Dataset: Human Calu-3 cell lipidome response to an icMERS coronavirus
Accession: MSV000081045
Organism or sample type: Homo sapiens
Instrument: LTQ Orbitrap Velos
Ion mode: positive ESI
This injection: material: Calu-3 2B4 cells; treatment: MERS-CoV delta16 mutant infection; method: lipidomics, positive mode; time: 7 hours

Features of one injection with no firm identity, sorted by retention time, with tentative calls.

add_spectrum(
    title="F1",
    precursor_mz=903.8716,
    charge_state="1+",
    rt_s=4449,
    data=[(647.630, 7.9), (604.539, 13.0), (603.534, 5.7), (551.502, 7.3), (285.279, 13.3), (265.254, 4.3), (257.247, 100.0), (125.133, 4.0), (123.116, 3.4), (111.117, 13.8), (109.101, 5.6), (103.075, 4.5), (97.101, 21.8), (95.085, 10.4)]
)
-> Best ion formula, uncertain: C59H115O5+.
Assigned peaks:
551.502: C35H67O4+
285.279: C18H37O2+
257.247: C16H33O2+
125.133: C9H17+
111.117: C8H15+
109.101: C8H13+
103.075: C5H11O2+
97.101: C7H13+
95.085: C7H11+

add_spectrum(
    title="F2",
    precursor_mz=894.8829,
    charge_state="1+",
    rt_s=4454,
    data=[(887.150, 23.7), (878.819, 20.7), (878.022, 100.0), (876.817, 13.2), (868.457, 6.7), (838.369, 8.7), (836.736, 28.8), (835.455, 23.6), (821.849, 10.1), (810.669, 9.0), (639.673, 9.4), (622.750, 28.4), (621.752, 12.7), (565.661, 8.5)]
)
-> Best ion formula, uncertain: C57H116NO5+. This scan alone may not settle the call. Some main peaks are unassigned, so the spectrum may be mixed.

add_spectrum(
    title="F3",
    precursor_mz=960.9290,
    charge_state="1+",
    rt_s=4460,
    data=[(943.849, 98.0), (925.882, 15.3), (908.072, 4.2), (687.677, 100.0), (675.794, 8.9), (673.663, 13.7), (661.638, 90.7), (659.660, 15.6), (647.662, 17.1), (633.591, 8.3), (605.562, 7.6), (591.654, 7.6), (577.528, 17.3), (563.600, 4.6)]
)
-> Best ion formula, uncertain: C62H122NO5+.

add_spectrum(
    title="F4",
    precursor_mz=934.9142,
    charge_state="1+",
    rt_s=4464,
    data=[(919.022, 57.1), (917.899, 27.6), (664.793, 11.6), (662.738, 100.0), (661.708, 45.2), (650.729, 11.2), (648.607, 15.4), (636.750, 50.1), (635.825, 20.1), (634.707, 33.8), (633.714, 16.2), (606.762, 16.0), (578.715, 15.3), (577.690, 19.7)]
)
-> Best ion formula, uncertain: C60H120NO5+. This scan alone may not settle the call.

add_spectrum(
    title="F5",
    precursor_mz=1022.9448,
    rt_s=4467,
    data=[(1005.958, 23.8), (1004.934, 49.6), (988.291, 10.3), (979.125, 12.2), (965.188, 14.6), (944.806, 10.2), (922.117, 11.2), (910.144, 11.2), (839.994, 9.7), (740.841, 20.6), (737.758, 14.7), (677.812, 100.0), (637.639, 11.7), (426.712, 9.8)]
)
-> Best ion formula, uncertain: C67H124NO5+.

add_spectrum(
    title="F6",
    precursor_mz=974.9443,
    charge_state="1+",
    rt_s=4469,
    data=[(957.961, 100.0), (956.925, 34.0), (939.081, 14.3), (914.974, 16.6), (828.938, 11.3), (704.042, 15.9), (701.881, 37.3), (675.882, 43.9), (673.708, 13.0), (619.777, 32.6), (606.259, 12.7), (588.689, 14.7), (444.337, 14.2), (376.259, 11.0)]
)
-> Best ion formula, uncertain: C63H124NO5+.

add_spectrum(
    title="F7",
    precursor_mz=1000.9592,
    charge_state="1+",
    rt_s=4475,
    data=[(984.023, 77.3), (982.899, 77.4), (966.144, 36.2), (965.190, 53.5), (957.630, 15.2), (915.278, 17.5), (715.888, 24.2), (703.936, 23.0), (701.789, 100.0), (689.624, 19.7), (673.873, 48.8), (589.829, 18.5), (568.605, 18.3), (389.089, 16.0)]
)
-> Best ion formula, uncertain: C65H126NO5+. This scan alone may not settle the call.

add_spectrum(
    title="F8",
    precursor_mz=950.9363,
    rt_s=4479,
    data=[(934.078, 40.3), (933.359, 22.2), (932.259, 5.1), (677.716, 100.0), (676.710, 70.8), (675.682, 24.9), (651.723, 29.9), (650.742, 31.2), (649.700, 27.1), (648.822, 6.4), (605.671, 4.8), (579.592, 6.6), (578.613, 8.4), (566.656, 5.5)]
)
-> Best ion formula, uncertain: C61H122NO5+. What was isolated is the M+2 isotope of that ion.

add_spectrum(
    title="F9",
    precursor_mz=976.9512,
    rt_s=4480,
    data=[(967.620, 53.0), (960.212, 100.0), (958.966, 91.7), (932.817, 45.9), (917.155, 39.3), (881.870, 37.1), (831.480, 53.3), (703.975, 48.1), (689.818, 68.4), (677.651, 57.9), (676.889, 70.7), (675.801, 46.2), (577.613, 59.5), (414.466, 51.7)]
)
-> Best ion formula, uncertain: C63H124NO5+. What was isolated is the M+2 isotope of that ion.

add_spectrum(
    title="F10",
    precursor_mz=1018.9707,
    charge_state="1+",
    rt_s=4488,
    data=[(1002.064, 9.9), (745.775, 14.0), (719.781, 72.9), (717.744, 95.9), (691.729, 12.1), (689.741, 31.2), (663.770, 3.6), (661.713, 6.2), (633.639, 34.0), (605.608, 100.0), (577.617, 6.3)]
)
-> Ion formula C65H128NO6+; adduct and structure open. This scan alone may not settle the call.

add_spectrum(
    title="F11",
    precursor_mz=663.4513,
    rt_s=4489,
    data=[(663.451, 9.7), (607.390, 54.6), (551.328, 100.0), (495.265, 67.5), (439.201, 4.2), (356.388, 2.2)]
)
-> [M+H]+ of C42H63O4P; best candidate, uncertain: Tris(2,4-di-tert-butylphenyl)phosphate, CC(C)(C)c1ccc(OP(=O)(Oc2ccc(C(C)(C)C)cc2C(C)(C)C)Oc2ccc(C(C)(C)C)cc2C(C)(C)C)c(C(C)(C)C)c1. Class: Organic phosphoric acids and derivatives.
Assigned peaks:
663.451: C42H64O4P+ precursor
607.390: C38H56O4P+ (C4H8 lost)
551.328: C34H48O4P+
495.265: C30H40O4P+
Ranked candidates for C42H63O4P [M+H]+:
Tris(2,4-di-tert-butylphenyl)phosphate, CC(C)(C)c1ccc(OP(=O)(Oc2ccc(C(C)(C)C)cc2C(C)(C)C)Oc2ccc(C(C)(C)C)cc2C(C)(C)C)c(C(C)(C)C)c1 54%
tris(3,5-ditert-butylphenyl) phosphate, CC(C)(C)c1cc(OP(=O)(Oc2cc(C(C)(C)C)cc(C(C)(C)C)c2)Oc2cc(C(C)(C)C)cc(C(C)(C)C)c2)cc(C(C)(C)C)c1 4%
not listed 42%

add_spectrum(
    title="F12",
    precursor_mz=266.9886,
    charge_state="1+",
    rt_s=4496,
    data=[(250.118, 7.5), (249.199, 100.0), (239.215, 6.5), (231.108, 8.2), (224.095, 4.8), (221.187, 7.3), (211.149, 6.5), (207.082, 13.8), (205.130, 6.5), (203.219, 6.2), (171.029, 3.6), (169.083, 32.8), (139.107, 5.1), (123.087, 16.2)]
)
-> Reads as inorganic or metal-containing ion. This scan alone may not settle the call.

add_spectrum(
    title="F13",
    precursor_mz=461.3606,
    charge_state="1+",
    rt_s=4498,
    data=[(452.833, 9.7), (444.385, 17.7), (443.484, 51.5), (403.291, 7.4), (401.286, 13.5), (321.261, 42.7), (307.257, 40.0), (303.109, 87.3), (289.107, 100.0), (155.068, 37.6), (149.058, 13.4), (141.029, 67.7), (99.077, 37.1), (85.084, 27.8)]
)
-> Best ion formula, uncertain: C29H49O4+. This scan alone may not settle the call. Some main peaks are unassigned, so the spectrum may be mixed.

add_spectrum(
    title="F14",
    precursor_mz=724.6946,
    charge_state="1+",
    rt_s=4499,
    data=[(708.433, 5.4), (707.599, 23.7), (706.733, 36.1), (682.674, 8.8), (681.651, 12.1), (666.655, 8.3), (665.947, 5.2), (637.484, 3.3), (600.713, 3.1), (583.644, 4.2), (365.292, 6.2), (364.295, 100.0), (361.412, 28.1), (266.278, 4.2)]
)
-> Best ion formula, uncertain: C49H90NO2+. This scan alone may not settle the call. Some main peaks are unassigned, so the spectrum may be mixed.

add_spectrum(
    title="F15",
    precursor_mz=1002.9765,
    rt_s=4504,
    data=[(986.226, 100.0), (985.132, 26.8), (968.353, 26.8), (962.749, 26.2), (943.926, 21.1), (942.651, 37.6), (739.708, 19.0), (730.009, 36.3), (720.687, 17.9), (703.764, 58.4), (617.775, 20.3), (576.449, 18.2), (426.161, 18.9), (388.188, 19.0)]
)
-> Best ion formula, uncertain: C65H128NO5+. This scan alone may not settle the call.

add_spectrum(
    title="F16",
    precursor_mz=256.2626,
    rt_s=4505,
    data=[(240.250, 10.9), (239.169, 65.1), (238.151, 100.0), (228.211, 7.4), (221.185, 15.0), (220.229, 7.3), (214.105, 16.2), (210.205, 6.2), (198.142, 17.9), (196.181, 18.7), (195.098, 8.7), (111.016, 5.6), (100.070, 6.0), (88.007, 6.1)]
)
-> Best ion formula, uncertain: C16H34NO+.

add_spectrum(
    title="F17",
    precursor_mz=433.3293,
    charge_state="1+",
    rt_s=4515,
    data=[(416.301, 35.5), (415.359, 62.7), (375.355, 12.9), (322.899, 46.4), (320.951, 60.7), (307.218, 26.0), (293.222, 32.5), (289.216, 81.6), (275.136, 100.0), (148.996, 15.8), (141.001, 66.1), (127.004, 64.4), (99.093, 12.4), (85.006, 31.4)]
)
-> Best ion formula, uncertain: C27H45O4+. This scan alone may not settle the call. Some main peaks are unassigned, so the spectrum may be mixed.

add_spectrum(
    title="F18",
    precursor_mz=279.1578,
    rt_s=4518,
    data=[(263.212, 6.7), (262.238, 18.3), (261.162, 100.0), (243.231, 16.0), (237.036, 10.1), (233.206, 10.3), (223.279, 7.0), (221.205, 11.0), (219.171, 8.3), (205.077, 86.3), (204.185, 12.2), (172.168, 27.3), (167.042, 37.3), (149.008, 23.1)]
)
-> Ion formula C16H23O4+; adduct and structure open. This scan alone may not settle the call. Some main peaks are unassigned, so the spectrum may be mixed.

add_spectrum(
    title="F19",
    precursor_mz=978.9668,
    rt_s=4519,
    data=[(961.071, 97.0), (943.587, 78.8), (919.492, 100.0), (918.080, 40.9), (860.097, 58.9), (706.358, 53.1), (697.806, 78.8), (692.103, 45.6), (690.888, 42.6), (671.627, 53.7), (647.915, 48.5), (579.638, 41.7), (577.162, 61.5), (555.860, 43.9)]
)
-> Best ion formula, uncertain: C63H126NO5+. What was isolated is the M+2 isotope of that ion.

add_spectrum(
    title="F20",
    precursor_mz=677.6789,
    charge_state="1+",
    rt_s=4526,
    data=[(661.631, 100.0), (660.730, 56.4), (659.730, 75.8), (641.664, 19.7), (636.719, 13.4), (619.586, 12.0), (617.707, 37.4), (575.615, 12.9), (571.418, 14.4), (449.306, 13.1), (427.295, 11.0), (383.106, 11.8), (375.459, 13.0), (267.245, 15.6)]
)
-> Best ion formula, uncertain: C45H89O3+. This scan alone may not settle the call.

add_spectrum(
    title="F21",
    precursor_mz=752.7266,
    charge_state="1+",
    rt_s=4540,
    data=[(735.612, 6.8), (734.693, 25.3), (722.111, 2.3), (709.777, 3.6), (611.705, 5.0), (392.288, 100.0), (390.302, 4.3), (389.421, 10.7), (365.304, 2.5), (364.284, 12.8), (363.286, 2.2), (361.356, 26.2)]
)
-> Best ion formula, uncertain: C51H94NO2+. This scan alone may not settle the call. Some main peaks are unassigned, so the spectrum may be mixed.

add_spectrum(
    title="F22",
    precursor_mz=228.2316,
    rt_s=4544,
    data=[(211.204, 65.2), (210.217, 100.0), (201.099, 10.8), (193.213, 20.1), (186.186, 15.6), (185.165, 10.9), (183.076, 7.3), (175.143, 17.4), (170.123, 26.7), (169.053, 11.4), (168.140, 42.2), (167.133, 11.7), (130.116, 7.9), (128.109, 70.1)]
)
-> Best ion formula, uncertain: C14H30NO+.

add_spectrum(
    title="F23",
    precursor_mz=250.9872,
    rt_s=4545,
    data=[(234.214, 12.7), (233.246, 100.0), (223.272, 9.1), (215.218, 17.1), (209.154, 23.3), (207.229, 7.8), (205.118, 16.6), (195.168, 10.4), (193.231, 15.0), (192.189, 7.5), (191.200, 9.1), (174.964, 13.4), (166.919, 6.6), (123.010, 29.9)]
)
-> Reads as inorganic or metal-containing ion. This scan alone may not settle the call.

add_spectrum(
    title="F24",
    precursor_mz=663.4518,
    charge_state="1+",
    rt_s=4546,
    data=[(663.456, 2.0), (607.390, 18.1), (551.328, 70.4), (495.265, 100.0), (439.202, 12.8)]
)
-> [M+H]+ of C42H63O4P; best candidate, uncertain: Tris(2,4-di-tert-butylphenyl)phosphate, CC(C)(C)c1ccc(OP(=O)(Oc2ccc(C(C)(C)C)cc2C(C)(C)C)Oc2ccc(C(C)(C)C)cc2C(C)(C)C)c(C(C)(C)C)c1. Class: Organic phosphoric acids and derivatives.
Assigned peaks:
663.456: C42H64O4P+ precursor
607.390: C38H56O4P+ (C4H8 lost)
551.328: C34H48O4P+
495.265: C30H40O4P+
439.202: C26H32O4P+
Ranked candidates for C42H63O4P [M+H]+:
Tris(2,4-di-tert-butylphenyl)phosphate, CC(C)(C)c1ccc(OP(=O)(Oc2ccc(C(C)(C)C)cc2C(C)(C)C)Oc2ccc(C(C)(C)C)cc2C(C)(C)C)c(C(C)(C)C)c1 54%
tris(3,5-ditert-butylphenyl) phosphate, CC(C)(C)c1cc(OP(=O)(Oc2cc(C(C)(C)C)cc(C(C)(C)C)c2)Oc2cc(C(C)(C)C)cc(C(C)(C)C)c2)cc(C(C)(C)C)c1 4%
not listed 42%

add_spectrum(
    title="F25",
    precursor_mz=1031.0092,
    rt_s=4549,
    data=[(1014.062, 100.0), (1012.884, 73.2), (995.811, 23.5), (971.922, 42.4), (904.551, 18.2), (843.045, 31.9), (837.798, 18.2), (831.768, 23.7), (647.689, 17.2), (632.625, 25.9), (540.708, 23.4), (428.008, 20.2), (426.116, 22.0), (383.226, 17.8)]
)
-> Best ion formula, uncertain: C67H132NO5+. This scan alone may not settle the call.

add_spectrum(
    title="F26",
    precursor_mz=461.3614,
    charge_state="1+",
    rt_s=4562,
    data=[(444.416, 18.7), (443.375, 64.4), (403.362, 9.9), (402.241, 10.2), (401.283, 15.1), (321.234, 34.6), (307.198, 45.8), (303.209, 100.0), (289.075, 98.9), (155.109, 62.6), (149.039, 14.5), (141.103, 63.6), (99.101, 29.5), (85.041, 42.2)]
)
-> Best ion formula, uncertain: C29H49O4+. This scan alone may not settle the call. Some main peaks are unassigned, so the spectrum may be mixed.

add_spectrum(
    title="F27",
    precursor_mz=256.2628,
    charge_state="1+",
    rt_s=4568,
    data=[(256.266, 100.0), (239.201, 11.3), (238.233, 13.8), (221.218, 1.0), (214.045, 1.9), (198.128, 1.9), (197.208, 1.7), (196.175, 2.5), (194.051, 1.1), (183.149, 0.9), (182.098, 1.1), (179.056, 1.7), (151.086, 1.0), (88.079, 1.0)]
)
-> No formula scored well. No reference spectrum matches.

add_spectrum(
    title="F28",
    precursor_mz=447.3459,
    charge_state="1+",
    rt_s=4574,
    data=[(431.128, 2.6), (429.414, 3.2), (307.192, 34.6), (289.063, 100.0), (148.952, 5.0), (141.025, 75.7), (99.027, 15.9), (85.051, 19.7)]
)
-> Best ion formula, uncertain: C28H47O4+. This scan alone may not settle the call. Some main peaks are unassigned, so the spectrum may be mixed.

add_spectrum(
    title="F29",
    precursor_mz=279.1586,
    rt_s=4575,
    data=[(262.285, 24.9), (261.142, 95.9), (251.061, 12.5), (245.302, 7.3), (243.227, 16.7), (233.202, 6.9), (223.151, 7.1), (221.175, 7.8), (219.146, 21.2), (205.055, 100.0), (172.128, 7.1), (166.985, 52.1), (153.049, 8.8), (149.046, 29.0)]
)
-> Ion formula C16H23O4+; adduct and structure open. This scan alone may not settle the call. Some main peaks are unassigned, so the spectrum may be mixed.
